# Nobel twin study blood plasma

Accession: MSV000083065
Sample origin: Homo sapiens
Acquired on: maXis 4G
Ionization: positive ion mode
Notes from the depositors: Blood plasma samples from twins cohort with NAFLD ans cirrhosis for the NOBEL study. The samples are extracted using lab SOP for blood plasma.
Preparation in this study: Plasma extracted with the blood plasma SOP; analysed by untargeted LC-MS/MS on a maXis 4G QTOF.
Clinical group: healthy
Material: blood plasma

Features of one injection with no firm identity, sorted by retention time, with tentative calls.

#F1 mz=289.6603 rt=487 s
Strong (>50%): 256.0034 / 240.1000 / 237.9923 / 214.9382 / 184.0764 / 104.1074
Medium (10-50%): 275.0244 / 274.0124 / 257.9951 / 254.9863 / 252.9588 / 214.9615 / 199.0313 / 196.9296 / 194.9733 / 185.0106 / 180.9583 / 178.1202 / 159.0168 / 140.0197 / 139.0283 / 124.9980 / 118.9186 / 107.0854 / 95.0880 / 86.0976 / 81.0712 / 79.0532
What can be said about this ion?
By mass alone: 86.0976 C5H12N+, 81.0712 C6H9+.

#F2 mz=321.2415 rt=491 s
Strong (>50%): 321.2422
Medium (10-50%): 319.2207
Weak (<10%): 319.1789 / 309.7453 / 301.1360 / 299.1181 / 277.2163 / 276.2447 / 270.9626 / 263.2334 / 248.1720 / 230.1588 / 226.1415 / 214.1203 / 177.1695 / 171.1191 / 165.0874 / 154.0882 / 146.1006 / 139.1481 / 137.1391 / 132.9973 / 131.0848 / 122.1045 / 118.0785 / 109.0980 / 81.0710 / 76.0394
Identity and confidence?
Best ion formula, uncertain: C20H33O3+. The call may need more than this one scan.

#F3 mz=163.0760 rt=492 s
Strong (>50%): 163.0760 [C10H11O2+ precursor] / 105.0341 [C7H5O+]
Weak (<10%): 138.9716 / 122.0726 / 81.0350
Annotation?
Likely formula C10H10O2 ([M+H]+, ion C10H11O2+).
Chance of each structure for C10H10O2 [M+H]+: Allyl benzoate, C=CCOC(=O)c1ccccc1 (34%) | 1-(7-methoxycyclohepta-1,3,4,6-tetraen-1-yl)ethanone, COC1=CC=C=CC=C1C(C)=O (14%) | Benzoylacetone, CC(=O)CC(=O)c1ccccc1 (11%) | none of these (41%)

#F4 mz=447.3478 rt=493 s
Strong (>50%): 447.3460 [C28H47O4+ precursor] / 429.3365 [C28H45O3+] / 401.3443 [C27H45O2+] / 387.3259 [C26H43O2+]
Medium (10-50%): 445.3721 / 445.3260 / 444.3732 / 430.3419 / 411.3268 [C28H43O2+] / 403.3597 [C27H47O2+] / 402.3455 / 388.3255 / 384.3380 [C27H44O+•] / 289.2128 / 189.1247 / 161.1329 [C12H17+] / 145.1021 [C11H13+] / 133.1006 / 119.0866 [C9H11+] / 117.0710 [C9H9+]
Weak (<10%): 412.3476 / 262.1877 / 260.2499 / 203.1808 [C15H23+] / 175.1480 [C13H19+] / 173.1334 [C13H17+] / 169.1363 / 95.0837
What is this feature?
Likely formula C28H46O4 ([M+H]+, ion C28H47O4+).

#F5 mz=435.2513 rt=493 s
Strong (>50%): 337.2763 [C21H37O3+] / 263.2374 [C18H31O+] / 155.0110 [C3H8O5P+]
Medium (10-50%): 338.2775 / 264.2393 / 245.2274 [C18H29+] / 173.0214 [C3H10O6P+] / 123.1167 [C9H15+] / 109.1028 / 98.9838 [H4O4P+] / 95.0857 [C7H11+] / 81.0696 [C6H9+]
Weak (<10%): 418.2379 / 417.2380 / 339.2803 / 246.2333 / 165.1636 [C12H21+] / 156.0118 / 151.1458 / 149.1349 / 147.1192 / 137.0972 / 135.1171 [C10H15+] / 133.1017 [C10H13+] / 127.1137 / 121.1017 [C9H13+] / 93.0688 / 83.0869 [C6H11+]
What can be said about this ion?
Tentatively the lipid LPA 18:2 (C21H39O7P, [M+H]+).

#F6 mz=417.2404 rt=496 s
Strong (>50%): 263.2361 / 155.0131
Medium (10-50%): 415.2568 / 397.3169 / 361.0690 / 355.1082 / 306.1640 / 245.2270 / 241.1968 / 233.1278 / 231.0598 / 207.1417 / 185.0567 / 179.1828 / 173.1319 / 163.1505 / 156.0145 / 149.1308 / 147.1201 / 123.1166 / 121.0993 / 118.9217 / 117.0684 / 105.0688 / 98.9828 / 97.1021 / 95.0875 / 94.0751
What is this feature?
Best ion formula, uncertain: C21H38O6P+. This scan alone may not settle the call.

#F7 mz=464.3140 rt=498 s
Strong (>50%): 464.3172 [C23H47NO6P+ precursor] / 292.3009 [C20H38N+]
Medium (10-50%): 446.3026 [C23H45NO5P+] / 429.3333 / 310.3124 [C20H40NO+] / 293.3045 / 95.0862 [C7H11+]
Weak (<10%): 448.3554 / 447.3548 / 427.3232 / 390.2806 [C20H41NO4P+] / 365.3110 / 331.2597 / 315.2297 / 313.2494 / 311.3148 / 177.1282 [C12H17O+] / 173.0211 [C3H10O6P+] / 155.0122 / 149.1326 [C11H17+] / 145.0963 / 143.0881 / 133.1005 / 131.0877 / 117.0732 / 109.0998 / 97.1006 [C7H13+] / 95.0492 [C6H7O+]
Annotation?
Tentatively the lipid LPE O-18:2 (C23H46NO6P, [M+H]+).

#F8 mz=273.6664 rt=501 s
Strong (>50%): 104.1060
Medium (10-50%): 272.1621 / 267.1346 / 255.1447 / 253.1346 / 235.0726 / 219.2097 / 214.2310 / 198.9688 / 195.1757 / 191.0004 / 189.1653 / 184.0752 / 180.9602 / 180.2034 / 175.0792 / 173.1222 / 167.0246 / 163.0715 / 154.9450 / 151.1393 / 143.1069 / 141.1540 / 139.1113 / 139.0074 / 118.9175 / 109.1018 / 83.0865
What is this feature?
Reads as inorganic or metal-containing ion. This scan alone may not settle the call.

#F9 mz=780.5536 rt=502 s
Strong (>50%): 184.0739 [C5H15NO4P+]
Medium (10-50%): 780.5540 [C44H79NO8P+ precursor] / 694.0003
Weak (<10%): 778.5409 / 768.3821 / 725.5592 / 595.4648 / 518.2462 / 434.3110 / 423.2099 / 319.2614 / 286.0117 / 223.1254 / 211.1154 / 210.9091 / 185.0770 / 173.9901 / 166.0597 / 146.9843 / 140.9139 / 138.0559 / 130.0686 / 125.0006 [C2H6O4P+] / 104.1077 / 101.0684 / 86.0971 [C5H12N+] / 82.0744 / 80.0548
Identity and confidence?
Likely formula C44H78NO8P ([M+H]+, ion C44H79NO8P+). Class: Glycerophospholipids.

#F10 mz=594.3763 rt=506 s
Strong (>50%): 184.0740 [C5H15NO4P+]
Medium (10-50%): 594.3766 [C29H57NO9P+ precursor]
Weak (<10%): 592.2753 / 591.3867 / 591.3073 / 535.2975 / 473.3400 / 440.2085 / 371.2537 / 362.2047 / 325.1292 / 319.2192 / 302.1363 / 301.1417 [C11H26O7P+] / 300.1475 / 299.1393 / 285.1606 / 281.1497 / 279.2291 / 239.1326 / 186.0798 / 185.0761 / 180.1031 [C10H14NO2+] / 166.0677 / 125.0002 [C2H6O4P+] / 104.1058 / 95.0869 [C7H11+] / 86.0969 [C5H12N+]
Best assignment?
Likely the lipid PC 21:1;O (C29H56NO9P, [M+H]+).

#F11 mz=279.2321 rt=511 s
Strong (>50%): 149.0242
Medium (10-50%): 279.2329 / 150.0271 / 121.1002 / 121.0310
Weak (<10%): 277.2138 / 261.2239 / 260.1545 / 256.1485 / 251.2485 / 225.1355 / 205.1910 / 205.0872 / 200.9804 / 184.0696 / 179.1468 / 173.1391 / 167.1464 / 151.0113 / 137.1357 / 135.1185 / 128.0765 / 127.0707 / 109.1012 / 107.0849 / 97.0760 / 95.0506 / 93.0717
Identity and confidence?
Best ion formula, uncertain: C18H31O2+. Some main peaks are unassigned, so the spectrum may be mixed.

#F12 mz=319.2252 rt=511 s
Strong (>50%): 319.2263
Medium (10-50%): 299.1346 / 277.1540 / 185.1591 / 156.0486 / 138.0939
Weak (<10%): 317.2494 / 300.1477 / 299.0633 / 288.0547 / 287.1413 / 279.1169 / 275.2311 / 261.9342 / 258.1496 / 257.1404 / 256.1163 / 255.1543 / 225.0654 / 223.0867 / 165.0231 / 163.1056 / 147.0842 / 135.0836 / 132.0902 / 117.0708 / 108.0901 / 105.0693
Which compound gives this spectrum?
Composition C18H32NaO3+; not identified further. Another ion of the same compound would help confirm this.

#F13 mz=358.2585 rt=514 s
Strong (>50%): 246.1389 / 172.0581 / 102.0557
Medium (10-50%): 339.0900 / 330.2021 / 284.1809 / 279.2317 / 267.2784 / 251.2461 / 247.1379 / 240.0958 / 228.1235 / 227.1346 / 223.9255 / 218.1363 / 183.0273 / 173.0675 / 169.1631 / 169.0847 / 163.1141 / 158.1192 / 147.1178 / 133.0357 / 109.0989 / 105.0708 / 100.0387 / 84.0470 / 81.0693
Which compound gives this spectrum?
Best ion formula, uncertain: C19H36NO5+. This scan alone may not settle the call. Some main peaks are unassigned, so the spectrum may be mixed.

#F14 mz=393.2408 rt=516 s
Strong (>50%): 155.0112 [C3H8O5P+]
Medium (10-50%): 393.2403 [C19H38O6P+ precursor] / 239.2382 [C16H31O+] / 98.9845 [H4O4P+] / 95.0859 [C7H11+]
Weak (<10%): 347.2979 / 299.0771 / 282.3513 / 248.0447 / 240.2393 / 227.0311 / 226.0479 / 201.1693 / 177.0585 / 173.0206 [C3H10O6P+] / 163.1516 / 162.9453 / 137.1324 / 124.1187 / 123.1139 / 111.1244 / 109.1004 / 104.1062 / 99.1161 / 99.0795 / 98.1065 / 85.1021 [C6H13+] / 83.0849 [C6H11+]
Best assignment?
Best ion formula, uncertain: C19H38O6P+.
Chance of each structure for C19H37O6P [M+H]+: CPA(16:0/0:0), CCCCCCCCCCCCCCCC(=O)OCC1COP(=O)(O)O1 (44%) | none of these (56%)

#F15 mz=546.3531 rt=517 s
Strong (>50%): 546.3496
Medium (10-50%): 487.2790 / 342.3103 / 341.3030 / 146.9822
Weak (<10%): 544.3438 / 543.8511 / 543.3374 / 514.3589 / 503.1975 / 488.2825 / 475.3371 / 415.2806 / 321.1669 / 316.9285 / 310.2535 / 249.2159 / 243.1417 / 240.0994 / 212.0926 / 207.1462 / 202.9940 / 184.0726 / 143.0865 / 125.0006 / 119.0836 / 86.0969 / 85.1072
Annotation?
Mass differences fit C3H9N to 487.2790. By mass alone: 143.0865 C11H11+, 86.0969 C5H12N+.

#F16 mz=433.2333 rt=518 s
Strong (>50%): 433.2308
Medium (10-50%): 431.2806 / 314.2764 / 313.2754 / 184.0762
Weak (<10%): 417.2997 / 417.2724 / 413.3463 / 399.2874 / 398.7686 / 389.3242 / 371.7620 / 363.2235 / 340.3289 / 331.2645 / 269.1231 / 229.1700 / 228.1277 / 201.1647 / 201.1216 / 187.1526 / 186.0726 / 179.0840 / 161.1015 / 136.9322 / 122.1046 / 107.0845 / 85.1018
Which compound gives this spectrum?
By mass alone: 85.1018 C6H13+.

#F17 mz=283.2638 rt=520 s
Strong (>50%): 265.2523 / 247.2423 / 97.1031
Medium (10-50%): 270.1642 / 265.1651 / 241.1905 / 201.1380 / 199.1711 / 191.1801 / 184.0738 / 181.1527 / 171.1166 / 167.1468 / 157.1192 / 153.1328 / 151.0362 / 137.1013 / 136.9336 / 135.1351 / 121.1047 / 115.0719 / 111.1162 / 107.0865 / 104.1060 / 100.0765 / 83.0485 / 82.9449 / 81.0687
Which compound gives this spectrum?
Composition C18H35O2+; not identified further. Some main peaks are unassigned, so the spectrum may be mixed.

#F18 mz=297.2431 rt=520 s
Strong (>50%): 183.1387 [C11H19O2+]
Medium (10-50%): 279.2320 [C18H31O2+] / 252.2407 / 251.2372 [C17H31O+] / 237.2251 / 184.1416 / 169.1577 / 149.1301 / 142.1296 / 135.1178 [C10H15+] / 95.0851 [C7H11+]
Weak (<10%): 297.2465 [C18H33O3+ precursor] / 295.2241 / 287.1407 / 282.1397 / 261.2164 / 255.1458 / 244.1449 / 240.0953 / 228.9301 / 189.1133 / 153.0986 / 151.1483 [C11H19+] / 141.1284 [C9H17O+] / 123.1163 [C9H15+] / 121.1005 / 114.0355 / 93.0693 [C7H9+]
Which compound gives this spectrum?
Composition C18H33O3+; not identified further. This scan alone may not settle the call.

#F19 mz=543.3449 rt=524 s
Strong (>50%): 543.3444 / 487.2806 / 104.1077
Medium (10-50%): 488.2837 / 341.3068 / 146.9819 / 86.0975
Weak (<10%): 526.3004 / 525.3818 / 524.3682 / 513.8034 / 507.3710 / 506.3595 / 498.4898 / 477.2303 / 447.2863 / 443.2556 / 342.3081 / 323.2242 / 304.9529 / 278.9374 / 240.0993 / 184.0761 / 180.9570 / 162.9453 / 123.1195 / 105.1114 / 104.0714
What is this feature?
By mass alone: 104.1077 C5H14NO+, 86.0975 C5H12N+.
